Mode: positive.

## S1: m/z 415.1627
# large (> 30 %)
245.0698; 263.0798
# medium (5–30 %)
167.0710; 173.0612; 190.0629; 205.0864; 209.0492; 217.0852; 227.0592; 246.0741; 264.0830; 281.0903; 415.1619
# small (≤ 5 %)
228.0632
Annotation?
Likely metal adduct ion. Retention time: 3.5 min.

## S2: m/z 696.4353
# large (> 30 %)
89.0599 [C4H9O2+]; 133.0867 [C6H13O3+]; 177.1126 [C8H17O4+]; 395.2035; 549.1547
# medium (5–30 %)
87.0441 [C4H7O2+]; 131.0698 [C6H11O3+]; 323.1470; 325.1587 [C24H21O+]; 337.1034; 511.2230 [C18H39O16+]; 550.1505; 679.4108 [C30H63O16+ (loss of NH3)]; 696.4333 [precursor]
What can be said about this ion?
Tentatively HO-PEG15-OH, OCCOCCOCCOCCOCCOCCOCCOCCOCCOCCOCCOCCOCCOCCOCCO (C30H62O16, [M+NH4]+). This scan alone may not settle the call. Retention time: 3.5 min.
Possible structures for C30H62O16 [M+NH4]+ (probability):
- HO-PEG15-OH, OCCOCCOCCOCCOCCOCCOCCOCCOCCOCCOCCOCCOCCOCCOCCO (0.64)
- not listed (0.36)

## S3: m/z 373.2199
# large (> 30 %)
109.1012 [C8H13+]; 135.1170 [C10H15+]; 151.1487 [C11H19+]; 175.1486 [C13H19+]; 193.1592 [C13H21O+]; 211.1694 [C13H23O2+]
# medium (5–30 %)
95.0863 [C7H11+]; 119.0860 [C9H11+]; 123.0811 [C8H11O+]; 133.1013 [C10H13+]; 136.1201; 137.0963 [C9H13O+]; 151.1117 [C10H15O+]; 153.1277 [C10H17O+]
Which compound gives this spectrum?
C19H33O7+; most likely C19H32O7 as [M+H]+. No structure assigned. Retention time: 3.6 min.
Possible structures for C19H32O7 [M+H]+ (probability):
- CC1=CC(=O)CC(C)(C)C1CCC(C)OC1OC(CO)C(O)C(O)C1O (0.12)
- not listed (0.88)

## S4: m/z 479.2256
# large (> 30 %)
107.0493 [C7H7O+]
# medium (5–30 %)
108.0522; 131.0487 [C9H7O+]; 133.0646 [C9H9O+]; 145.0656 [C10H9O+]; 147.0811 [C10H11O+]; 149.0596 [C9H9O2+]; 161.0959 [C11H13O+]; 173.0594 [C11H9O2+]; 187.1123 [C13H15O+]; 188.1150; 281.1525 [C19H21O2+]; 282.1563
# small (≤ 5 %)
299.1633
Annotation?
[M+H]+ of C25H34O9; a weak lead is OCC1OC(OC(CCc2ccc(O)cc2)CC(O)CCc2ccc(O)cc2)C(O)C(O)C1O or something close to it. Retention time: 3.6 min.
Possible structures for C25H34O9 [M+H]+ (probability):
- OCC1OC(OC(CCc2ccc(O)cc2)CC(O)CCc2ccc(O)cc2)C(O)C(O)C1O (0.24)
- not listed (0.76)

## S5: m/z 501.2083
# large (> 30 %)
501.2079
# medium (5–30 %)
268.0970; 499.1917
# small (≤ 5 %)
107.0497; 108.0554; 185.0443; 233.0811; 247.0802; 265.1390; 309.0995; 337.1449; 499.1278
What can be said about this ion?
Ion formula probably C25H34NaO9+. This scan alone may not settle the call. Retention time: 3.7 min.

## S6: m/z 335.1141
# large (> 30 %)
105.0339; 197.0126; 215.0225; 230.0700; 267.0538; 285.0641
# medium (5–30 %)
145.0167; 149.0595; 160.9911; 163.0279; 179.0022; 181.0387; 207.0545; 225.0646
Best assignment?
Likely metal adduct ion. Retention time: 3.7 min.

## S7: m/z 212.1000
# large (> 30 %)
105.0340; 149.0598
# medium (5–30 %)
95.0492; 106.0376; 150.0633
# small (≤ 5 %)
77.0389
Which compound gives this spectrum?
[M+H]+ of C11H14O4, probably 2-(2-Hydroxyethoxy)ethyl benzoate, O=C(OCCOCCO)c1ccccc1. Class: Benzene and substituted derivatives. The selected precursor is its M+1 isotope peak. Retention time: 3.7 min.

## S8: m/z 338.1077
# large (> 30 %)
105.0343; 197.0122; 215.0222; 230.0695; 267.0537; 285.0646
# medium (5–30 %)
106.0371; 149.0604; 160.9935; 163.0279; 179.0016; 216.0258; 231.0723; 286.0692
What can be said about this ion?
Ion formula probably C18H18NaO5+. The selected precursor is its M+1 isotope peak. Retention time: 3.8 min.

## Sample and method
Organism: Homo sapiens
Acquired on: maXis
Study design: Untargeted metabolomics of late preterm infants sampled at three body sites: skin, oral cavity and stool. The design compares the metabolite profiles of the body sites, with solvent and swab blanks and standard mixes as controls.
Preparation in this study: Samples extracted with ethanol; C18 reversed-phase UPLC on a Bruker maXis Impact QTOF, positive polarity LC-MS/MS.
This injection: material: skin swab; method: C18 RP-UPLC maXis Impact positive mode; clinical group: healthy late preterm infant
